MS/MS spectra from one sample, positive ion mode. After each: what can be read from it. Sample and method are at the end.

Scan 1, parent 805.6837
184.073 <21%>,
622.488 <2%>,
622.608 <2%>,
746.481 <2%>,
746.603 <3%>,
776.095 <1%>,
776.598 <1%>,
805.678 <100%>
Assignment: Probably SM 40:0;O3, C45H93N2O7P, as [M+H]+. Estimated probability 0.76. RT = 7.6 min.
Assigned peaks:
- 805.678 C45H94N2O7P+ (precursor)
- 746.603 C42H85NO7P+ loss of C3H9N
- 184.073 C5H15NO4P+

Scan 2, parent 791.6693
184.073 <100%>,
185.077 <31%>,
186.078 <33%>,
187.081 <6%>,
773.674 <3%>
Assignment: Best ion formula, uncertain: C44H92N2O7P+. Estimated probability 0.72. RT = 7.8 min.
Assigned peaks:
- 184.073 C5H15NO4P+

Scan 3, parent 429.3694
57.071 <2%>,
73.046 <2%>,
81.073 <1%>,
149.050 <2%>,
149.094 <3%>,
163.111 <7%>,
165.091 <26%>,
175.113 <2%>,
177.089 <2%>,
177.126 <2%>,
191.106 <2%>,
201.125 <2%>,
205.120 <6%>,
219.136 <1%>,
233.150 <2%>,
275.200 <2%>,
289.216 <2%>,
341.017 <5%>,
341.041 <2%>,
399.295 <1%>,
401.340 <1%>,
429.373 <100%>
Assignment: Formula candidates: C24H49N2O4+ 0.11. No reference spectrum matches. RT = 8.0 min

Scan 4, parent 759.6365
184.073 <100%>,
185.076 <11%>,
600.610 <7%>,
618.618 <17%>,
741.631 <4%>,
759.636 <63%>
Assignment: Best ion formula, uncertain: C43H88N2O6P+. Estimated probability 0.86. RT = 8.1 min.
Assigned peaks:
- 759.636 C43H88N2O6P+ (precursor)
- 618.618 C41H80NO2+ loss of C2H8NO4P
- 600.610 C41H78NO+ loss of C2H10NO5P
- 184.073 C5H15NO4P+

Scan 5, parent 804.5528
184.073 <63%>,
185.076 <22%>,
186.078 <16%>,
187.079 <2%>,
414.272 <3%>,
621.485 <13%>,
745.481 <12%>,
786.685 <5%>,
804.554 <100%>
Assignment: Probably PC 38:7, C46H78NO8P, as [M+H]+. Estimated probability 0.90. RT = 8.2 min.
Assigned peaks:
- 804.554 C46H79NO8P+ (precursor)
- 745.481 C43H70O8P+ loss of C3H9N
- 184.073 C5H15NO4P+

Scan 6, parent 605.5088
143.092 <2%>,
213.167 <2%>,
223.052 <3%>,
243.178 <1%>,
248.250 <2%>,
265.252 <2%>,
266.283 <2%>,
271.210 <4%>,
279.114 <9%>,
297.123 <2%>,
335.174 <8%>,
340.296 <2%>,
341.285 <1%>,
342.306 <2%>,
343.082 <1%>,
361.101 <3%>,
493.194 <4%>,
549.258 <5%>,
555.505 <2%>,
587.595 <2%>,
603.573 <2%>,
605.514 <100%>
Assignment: By mass alone: 143.092 C5H11N4O+. No formula scored well. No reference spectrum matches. RT = 8.2 min

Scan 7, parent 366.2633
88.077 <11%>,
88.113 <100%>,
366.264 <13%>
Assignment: Best ion formula, uncertain: C21H36NO4+. A better scan would help confirm this. RT = 8.7 min

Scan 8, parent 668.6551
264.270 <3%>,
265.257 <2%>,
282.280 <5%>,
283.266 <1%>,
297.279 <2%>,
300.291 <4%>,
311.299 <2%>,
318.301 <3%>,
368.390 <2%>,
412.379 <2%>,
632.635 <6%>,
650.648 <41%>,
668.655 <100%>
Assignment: Probably Cer 42:0;O3, C42H85NO4, as [M+H]+. Estimated probability 0.72. RT = 8.7 min.
Assigned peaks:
- 668.655 C42H86NO4+ (precursor)
- 650.648 C42H84NO3+ loss of H2O
- 632.635 C42H82NO2+ loss of 2 H2O
- 412.379 C25H50NO3+
- 368.390 C24H50NO+
- 318.301 C18H40NO3+
- 300.291 C18H38NO2+
- 282.280 C18H36NO+

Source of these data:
Preparation in this study: Serum lipid extraction.
Run details: method: LC-QTOF positive mode; run type: pooled QC
Data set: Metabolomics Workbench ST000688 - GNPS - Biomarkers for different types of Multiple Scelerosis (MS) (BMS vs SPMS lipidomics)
